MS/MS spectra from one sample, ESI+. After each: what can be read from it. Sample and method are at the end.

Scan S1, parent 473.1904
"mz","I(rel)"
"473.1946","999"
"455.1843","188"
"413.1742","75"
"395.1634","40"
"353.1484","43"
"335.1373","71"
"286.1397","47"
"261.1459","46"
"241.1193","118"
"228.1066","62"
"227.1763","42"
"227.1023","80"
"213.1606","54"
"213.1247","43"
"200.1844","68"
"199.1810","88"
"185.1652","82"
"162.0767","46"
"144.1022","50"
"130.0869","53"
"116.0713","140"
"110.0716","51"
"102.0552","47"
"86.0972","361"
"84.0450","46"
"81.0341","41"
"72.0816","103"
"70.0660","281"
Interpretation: Low-mass fragments fit 130.0869 C6H12NO2+, 116.0713 C5H10NO2+, 86.0972 C5H12N+, 72.0816 C4H10N+, 70.0660 C4H8N+. Possible markers: 86.0972 (leucine or isoleucine immonium), 70.0660 (proline immonium). Elutes at 436 s.

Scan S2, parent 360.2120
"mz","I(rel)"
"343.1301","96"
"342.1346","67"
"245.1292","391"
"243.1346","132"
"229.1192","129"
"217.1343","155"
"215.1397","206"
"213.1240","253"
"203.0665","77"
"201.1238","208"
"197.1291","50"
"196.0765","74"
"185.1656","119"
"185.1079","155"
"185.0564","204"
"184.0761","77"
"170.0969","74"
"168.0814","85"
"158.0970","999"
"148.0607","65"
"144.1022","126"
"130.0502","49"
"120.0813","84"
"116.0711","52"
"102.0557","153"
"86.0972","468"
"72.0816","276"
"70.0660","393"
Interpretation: Ion formula probably C16H30N3O6+. Elutes at 435 s.

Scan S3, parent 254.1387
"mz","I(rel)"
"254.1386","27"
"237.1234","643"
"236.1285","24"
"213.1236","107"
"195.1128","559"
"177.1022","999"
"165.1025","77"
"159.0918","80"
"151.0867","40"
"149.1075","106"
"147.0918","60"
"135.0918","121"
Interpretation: Ion formula probably C13H20NO4+. This ion alone may not settle the call. Some main peaks are unassigned, so the spectrum may be mixed. Elutes at 435 s.

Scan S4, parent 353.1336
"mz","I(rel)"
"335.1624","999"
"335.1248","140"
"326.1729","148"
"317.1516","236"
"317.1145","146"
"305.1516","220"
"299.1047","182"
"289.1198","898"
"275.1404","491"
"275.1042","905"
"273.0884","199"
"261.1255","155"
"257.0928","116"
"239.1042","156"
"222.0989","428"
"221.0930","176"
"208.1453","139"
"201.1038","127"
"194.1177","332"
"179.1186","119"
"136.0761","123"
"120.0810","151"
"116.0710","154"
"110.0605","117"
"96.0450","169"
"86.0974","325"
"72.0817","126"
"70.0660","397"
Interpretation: Losses from the precursor: 2 H2O to 317.1145, 3 H2O to 299.1047, CH2O2 + H2O to 289.1198, C5H8O4 to 221.0930. Ion formula probably C16H21N2O7+. The call may need more than this one scan. Elutes at 433 s.

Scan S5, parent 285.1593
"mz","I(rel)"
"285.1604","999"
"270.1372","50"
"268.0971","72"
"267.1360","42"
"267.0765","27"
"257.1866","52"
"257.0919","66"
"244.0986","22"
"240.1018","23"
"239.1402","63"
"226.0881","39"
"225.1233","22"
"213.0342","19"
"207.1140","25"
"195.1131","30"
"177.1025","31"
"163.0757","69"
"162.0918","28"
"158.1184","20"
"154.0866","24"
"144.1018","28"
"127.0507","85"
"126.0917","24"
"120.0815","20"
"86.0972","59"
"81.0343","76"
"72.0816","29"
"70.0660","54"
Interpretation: Losses from the precursor: C2H7N to 240.1018, C3H9N to 226.0881, C6H6 to 207.1140. Low-mass fragments fit 127.0507 C5H7N2O2+, 86.0972 C5H12N+, 81.0343 C5H5O+, 72.0816 C4H10N+, 70.0660 C4H8N+. Possible markers: 86.0972 (leucine or isoleucine immonium), 70.0660 (proline immonium). Elutes at 433 s.

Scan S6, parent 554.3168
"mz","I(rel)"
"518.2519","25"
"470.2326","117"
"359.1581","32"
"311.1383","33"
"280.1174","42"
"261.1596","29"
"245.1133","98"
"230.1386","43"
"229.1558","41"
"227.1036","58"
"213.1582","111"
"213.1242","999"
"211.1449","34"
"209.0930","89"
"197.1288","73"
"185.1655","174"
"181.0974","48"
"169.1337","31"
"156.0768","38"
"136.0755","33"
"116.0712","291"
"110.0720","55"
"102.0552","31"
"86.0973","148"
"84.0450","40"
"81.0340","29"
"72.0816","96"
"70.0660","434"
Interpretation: Ion formula probably C26H44N5O8+. A better scan would help confirm this. Elutes at 435 s.

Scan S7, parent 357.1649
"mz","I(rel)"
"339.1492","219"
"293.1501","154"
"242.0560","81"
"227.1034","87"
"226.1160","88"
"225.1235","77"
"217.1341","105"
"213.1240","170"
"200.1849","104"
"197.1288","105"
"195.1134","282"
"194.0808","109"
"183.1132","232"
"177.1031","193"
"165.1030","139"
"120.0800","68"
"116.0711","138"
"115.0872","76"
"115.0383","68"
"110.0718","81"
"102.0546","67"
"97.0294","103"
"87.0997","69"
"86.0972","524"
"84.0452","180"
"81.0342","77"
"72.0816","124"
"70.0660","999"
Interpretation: Losses from the precursor: CH2O2 + H2O to 293.1501, C6H10O5 to 195.1134, C6H12O6 to 177.1031. Ion formula probably C16H25N2O7+. This ion alone may not settle the call. Elutes at 435 s.

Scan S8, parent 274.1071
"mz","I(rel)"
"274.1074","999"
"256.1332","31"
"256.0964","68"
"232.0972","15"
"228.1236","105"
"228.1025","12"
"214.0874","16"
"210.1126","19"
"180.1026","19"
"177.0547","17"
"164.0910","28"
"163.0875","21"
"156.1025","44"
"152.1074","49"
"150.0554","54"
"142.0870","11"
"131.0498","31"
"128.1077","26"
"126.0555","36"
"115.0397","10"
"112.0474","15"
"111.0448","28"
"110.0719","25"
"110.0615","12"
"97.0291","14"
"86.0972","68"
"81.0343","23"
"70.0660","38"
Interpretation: Losses from the precursor: C2H2O to 232.0972, CH2O2 to 228.1025, C2H4O2 to 214.0874. Ion formula probably C15H16NO4+. Elutes at 435 s.

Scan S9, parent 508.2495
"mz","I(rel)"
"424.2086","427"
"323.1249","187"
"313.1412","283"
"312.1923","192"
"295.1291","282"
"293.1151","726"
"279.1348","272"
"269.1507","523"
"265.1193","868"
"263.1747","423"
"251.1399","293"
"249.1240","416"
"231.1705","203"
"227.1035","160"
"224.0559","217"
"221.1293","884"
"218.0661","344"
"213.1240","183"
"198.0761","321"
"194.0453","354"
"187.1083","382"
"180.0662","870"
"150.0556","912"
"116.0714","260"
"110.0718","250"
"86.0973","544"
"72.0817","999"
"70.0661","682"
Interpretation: Low-mass fragments fit 116.0714 C5H10NO2+, 110.0718 C5H8N3+, 86.0973 C5H12N+, 72.0817 C4H10N+. Possible markers: 110.0718 (histidine immonium), 86.0973 (leucine or isoleucine immonium). Elutes at 435 s.

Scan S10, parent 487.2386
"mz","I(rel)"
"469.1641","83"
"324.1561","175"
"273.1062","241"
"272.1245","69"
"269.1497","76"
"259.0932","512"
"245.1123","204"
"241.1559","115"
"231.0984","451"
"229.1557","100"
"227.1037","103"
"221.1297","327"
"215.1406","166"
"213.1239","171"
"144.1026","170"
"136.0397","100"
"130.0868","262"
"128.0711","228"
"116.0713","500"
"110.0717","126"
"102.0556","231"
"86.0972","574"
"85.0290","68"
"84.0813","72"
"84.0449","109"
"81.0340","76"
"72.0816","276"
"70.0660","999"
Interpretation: Low-mass fragments fit 130.0868 C6H12NO2+, 116.0713 C5H10NO2+, 86.0972 C5H12N+, 72.0816 C4H10N+, 70.0660 C4H8N+. Possible markers: 86.0972 (leucine or isoleucine immonium), 70.0660 (proline immonium). Elutes at 435 s.

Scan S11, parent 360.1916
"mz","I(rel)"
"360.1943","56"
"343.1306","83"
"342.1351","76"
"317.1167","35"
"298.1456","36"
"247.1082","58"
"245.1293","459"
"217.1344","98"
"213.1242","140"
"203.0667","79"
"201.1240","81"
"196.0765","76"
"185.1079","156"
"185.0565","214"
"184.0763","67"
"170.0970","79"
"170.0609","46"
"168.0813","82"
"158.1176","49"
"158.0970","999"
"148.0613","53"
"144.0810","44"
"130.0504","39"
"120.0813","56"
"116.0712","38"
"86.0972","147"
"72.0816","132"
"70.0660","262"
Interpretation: C19H26N3O4+; most likely C19H25N3O4 as [M+H]+. No structure assigned. Elutes at 433 s.

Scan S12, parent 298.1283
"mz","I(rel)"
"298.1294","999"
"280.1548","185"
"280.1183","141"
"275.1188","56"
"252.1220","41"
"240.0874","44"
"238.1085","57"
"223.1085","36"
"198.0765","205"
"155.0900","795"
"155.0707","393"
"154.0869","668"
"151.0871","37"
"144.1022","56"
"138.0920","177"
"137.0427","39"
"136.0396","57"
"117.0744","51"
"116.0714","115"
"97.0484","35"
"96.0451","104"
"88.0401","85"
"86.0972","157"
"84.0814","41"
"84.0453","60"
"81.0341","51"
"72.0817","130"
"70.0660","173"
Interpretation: Losses from the precursor: H2O to 280.1183. Ion formula probably C14H20NO6+. Elutes at 433 s.

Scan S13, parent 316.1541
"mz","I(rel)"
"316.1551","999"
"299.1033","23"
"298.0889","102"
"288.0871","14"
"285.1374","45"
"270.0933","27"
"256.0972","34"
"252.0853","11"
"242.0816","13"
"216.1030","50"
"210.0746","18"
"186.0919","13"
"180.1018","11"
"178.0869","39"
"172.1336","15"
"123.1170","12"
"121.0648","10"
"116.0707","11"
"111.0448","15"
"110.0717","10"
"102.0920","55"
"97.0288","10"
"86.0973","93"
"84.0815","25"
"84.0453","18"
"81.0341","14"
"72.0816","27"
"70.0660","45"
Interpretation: Low-mass fragments fit 102.0920 C5H12NO+, 86.0973 C5H12N+, 84.0815 C5H10N+, 72.0816 C4H10N+, 70.0660 C4H8N+. Possible markers: 86.0973 (leucine or isoleucine immonium), 84.0815 (lysine or pipecolate immonium), 70.0660 (proline immonium). Elutes at 436 s.

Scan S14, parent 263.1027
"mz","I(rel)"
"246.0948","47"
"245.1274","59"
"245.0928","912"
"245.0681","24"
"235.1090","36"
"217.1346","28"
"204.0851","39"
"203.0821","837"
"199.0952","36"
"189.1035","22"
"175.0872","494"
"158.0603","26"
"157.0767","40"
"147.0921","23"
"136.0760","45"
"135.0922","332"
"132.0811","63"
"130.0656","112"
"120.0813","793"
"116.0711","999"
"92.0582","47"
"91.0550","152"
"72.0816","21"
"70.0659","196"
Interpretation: Losses from the precursor: H2O to 245.0928, C2H4O2 to 203.0821. [M+H]+ of C13H14N2O4; a weak lead is O=C(O)CC1NC(=O)C(Cc2ccccc2)NC1=O or something close to it. Likely class: Carboxylic acids and derivatives. Elutes at 434 s.
Ranked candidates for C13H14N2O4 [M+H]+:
  0.65 O=C(O)CC1NC(=O)C(Cc2ccccc2)NC1=O
  0.06 6-amino-3-benzyl-1,4-oxazocane-2,5,8-trione, NC1CC(=O)OC(=O)C(Cc2ccccc2)NC1=O
  0.29 other

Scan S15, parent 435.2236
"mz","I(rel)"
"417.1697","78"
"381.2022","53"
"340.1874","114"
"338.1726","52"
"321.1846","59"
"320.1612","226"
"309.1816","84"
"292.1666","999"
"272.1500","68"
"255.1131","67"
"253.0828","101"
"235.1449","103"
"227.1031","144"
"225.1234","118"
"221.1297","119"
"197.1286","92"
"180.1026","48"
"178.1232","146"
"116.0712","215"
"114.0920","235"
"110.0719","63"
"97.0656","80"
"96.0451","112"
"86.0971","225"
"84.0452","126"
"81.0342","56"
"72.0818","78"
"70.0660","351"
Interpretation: Low-mass fragments fit 116.0712 C5H10NO2+, 114.0920 C6H12NO+, 86.0971 C5H12N+, 84.0452 C4H6NO+, 70.0660 C4H8N+. Possible markers: 86.0971 (leucine or isoleucine immonium), 70.0660 (proline immonium). Ranked ion formulas (unconfirmed): C21H31N4O6+ (score 0.26, explains 85%). Elutes at 435 s.

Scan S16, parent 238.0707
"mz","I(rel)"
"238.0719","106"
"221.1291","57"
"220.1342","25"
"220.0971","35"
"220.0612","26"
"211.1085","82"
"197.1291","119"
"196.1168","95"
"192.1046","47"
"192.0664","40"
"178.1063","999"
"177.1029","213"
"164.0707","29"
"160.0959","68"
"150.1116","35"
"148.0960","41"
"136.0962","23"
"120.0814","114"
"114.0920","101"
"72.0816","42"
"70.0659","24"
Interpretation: Ion formula probably C11H12NO5+. The call may need more than this one scan. Elutes at 434 s.

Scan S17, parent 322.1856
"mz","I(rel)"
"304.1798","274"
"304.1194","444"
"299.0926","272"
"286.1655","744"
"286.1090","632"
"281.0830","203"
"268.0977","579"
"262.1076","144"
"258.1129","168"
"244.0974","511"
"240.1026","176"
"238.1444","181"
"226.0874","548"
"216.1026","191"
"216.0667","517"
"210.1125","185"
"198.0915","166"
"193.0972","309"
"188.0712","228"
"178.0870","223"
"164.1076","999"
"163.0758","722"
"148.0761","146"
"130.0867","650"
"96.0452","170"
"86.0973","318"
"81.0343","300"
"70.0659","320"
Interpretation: Losses from the precursor: 2 H2O to 286.1655. Low-mass fragments fit 164.1076 C10H14NO+, 130.0867 C6H12NO2+, 86.0973 C5H12N+, 81.0343 C5H5O+, 70.0659 C4H8N+. Possible markers: 86.0973 (leucine or isoleucine immonium), 70.0659 (proline immonium). Ranked ion formulas (unconfirmed): C14H28NO7+ (score 0.31, explains 40%). Elutes at 435 s.

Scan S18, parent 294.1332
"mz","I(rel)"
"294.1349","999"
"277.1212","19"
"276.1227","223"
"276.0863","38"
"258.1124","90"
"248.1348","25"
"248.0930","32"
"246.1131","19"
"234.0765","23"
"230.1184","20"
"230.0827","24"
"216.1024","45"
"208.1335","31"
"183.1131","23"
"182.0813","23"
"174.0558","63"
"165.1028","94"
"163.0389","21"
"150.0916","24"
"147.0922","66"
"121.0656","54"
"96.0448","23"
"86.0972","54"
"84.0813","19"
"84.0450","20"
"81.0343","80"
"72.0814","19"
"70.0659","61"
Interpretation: Losses from the precursor: 2 H2O to 258.1124, C2H6O to 248.0930, C3H2O3 to 208.1335. Ion formula probably C15H20NO5+. Elutes at 435 s.

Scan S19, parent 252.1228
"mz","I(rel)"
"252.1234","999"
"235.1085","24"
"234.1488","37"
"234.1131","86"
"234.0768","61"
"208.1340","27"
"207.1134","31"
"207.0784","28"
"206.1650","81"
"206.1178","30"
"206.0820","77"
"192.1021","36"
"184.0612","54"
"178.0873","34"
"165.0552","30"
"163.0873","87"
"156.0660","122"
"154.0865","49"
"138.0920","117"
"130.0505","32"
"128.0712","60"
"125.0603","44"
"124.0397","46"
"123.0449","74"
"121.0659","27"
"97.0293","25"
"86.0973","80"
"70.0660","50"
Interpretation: Losses from the precursor: H2O to 234.1131, C2H6O to 206.0820, C2H4O2 to 192.1021, C5H8 to 184.0612. C13H18NO4+; most likely C13H17NO4 as [M+H]+. No structure assigned. Elutes at 435 s.

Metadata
Source given for the study: cereal vinegar sediment (food)
Instrument: Q Exactive HF-X
Study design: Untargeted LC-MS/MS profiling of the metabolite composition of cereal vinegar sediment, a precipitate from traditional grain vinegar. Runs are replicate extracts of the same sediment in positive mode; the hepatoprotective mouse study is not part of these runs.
Run details: material: cereal vinegar sediment; extract: 80% methanol; method: positive mode, HSS T3, Q Exactive HF-X
Project: LC-MS raw data for cereal vinegar sediments
